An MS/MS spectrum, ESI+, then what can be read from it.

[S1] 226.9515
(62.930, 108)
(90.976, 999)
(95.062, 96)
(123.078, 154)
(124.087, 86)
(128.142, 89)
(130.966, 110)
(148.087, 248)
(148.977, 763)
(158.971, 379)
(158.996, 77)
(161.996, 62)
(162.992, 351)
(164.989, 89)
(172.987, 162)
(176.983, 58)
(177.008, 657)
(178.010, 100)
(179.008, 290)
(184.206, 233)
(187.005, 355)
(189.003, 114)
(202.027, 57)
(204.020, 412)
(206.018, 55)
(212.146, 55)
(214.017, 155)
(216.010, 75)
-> Reads as inorganic or metal-containing ion. This scan alone may not settle the call. Observed at 729 s.

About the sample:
Species: Acinonyx jubatus
MS platform: maXis
Treatment: diet change to new meat diet
Material: feces
Time: DAY 12
Health: healthy
Method: C18 positive ESI maXis
Title: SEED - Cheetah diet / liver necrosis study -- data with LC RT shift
